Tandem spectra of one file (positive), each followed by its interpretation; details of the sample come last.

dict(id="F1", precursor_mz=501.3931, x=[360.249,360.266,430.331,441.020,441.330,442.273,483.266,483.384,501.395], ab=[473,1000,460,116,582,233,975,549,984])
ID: Ion formula probably C32H53O4+. Observed at 1.2 min.

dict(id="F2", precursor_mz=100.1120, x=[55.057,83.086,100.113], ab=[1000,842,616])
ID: Composition C6H14N+; not identified further. Observed at 1.2 min.

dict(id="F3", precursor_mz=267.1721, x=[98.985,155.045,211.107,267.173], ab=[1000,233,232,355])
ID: Tentative formulas, best first: C12H28O4P+ 0.13. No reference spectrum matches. Observed at 1.2 min.

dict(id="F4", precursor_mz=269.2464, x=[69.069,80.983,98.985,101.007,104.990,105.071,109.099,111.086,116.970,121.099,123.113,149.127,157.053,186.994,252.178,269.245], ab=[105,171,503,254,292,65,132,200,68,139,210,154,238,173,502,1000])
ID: Small ions: 69.069 C5H9+. Formula: undetermined. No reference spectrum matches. Observed at 1.2 min.

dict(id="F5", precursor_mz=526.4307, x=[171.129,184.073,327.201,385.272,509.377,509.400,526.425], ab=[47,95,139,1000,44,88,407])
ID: Composition C27H60NO8+; not identified further. This scan alone may not settle the call. Observed at 1.2 min.

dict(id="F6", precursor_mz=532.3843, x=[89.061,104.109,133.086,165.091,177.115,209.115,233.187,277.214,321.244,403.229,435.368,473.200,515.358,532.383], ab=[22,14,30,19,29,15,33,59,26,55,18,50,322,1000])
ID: [M+NH4]+ of C28H50O8; best candidate, uncertain: CC(C)(C)CC(C)(C)c1ccc(OCCOCCOCCOCCOCCOCCOCCO)cc1. This scan alone may not settle the call. Estimated probability 0.62. Observed at 1.2 min.
Possible structures for C28H50O8 [M+NH4]+ (probability): CC(C)(C)CC(C)(C)c1ccc(OCCOCCOCCOCCOCCOCCOCCO)cc1: 0.62; CCCCCC(C)(C)c1ccc(OCCOCCOCCOCCOCCOCCOCCO)cc1: 0.04; something else: 0.34
Annotated peaks: 165.091: C10H13O2+; 435.368: C24H51O6+ (loss of C4H3NO2); 515.358: C28H51O8+ (loss of NH3); 532.383: precursor

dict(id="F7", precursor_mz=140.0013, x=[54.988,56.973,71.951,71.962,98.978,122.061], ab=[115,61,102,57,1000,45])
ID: Likely inorganic or metal-containing ion. Estimated probability 0.80. Observed at 1.2 min.

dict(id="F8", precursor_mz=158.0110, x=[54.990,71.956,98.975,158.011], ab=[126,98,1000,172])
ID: Likely inorganic or metal-containing ion. Estimated probability 0.80. Observed at 1.2 min.

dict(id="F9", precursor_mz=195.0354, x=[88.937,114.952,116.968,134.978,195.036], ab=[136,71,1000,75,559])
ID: Likely inorganic or metal-containing ion. Estimated probability 0.80. Observed at 1.2 min.

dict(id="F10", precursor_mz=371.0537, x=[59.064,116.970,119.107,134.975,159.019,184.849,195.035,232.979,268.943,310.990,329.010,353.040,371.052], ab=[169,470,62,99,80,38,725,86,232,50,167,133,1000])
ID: Likely metal adduct ion. Estimated probability 0.78. Observed at 1.2 min.

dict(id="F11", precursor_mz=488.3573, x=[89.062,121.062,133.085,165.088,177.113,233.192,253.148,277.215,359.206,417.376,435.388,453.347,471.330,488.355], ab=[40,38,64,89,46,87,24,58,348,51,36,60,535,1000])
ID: Ion formula probably C26H50NO7+. The call may need more than this one scan. Estimated probability 0.56. Observed at 1.2 min.
Possible structures for C26H46O7 [M+NH4]+ (probability): CC(C)(C)CC(C)(C)c1ccc(OCCOCCOCCOCCOCCOCCO)cc1: 0.38; something else: 0.62
Annotated peaks: 233.192: C16H25O+; 359.206: C18H31O7+; 453.347: C26H47NO5+•; 471.330: C26H47O7+ (loss of NH3); 488.355: precursor

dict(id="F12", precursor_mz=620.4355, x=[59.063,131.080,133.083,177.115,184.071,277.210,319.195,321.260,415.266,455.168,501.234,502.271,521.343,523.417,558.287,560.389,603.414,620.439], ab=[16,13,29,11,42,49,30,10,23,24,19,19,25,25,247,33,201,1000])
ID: Ion formula probably C32H62NO10+. Observed at 1.3 min.

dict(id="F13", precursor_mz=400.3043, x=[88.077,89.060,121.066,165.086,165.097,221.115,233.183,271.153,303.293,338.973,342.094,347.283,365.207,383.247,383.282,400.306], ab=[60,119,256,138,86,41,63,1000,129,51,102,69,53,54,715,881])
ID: [M+NH4]+ of C22H38O5; best candidate, uncertain: Triton X-45(n=4), CC(C)(C)CC(C)(C)c1ccc(OCCOCCOCCOCCO)cc1. Estimated probability 0.65. Observed at 1.3 min.
Possible structures for C22H38O5 [M+NH4]+ (probability): Triton X-45(n=4), CC(C)(C)CC(C)(C)c1ccc(OCCOCCOCCOCCO)cc1: 0.65; CCCCCC(C)(C)c1ccc(OCCOCCOCCOCCO)cc1: 0.03; something else: 0.32
Annotated peaks: 121.066: C8H9O+; 271.153: C14H23O5+; 303.293: C21H37N+•; 383.282: C22H39O5+ (loss of NH3); 400.306: precursor

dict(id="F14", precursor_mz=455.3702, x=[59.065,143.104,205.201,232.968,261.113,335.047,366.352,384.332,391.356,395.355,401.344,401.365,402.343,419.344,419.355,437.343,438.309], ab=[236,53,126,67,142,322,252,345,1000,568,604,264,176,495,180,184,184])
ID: Mass differences fit CH2O2 + H2O to 391.356. Tentative formulas, best first: C27H51O5+ 0.24. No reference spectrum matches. Observed at 1.3 min.

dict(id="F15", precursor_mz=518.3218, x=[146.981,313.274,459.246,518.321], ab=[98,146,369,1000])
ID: Tentatively the lipid LPC 16:0 (C24H50NO7P, [M+Na]+). Estimated probability 0.64. Observed at 1.5 min.
Annotated peaks: 146.981: C2H5NaO4P+; 313.274: C19H37O3+; 459.246: C21H41NaO7P+ (loss of C3H9N); 518.321: precursor

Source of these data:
Sample origin: Homo sapiens
This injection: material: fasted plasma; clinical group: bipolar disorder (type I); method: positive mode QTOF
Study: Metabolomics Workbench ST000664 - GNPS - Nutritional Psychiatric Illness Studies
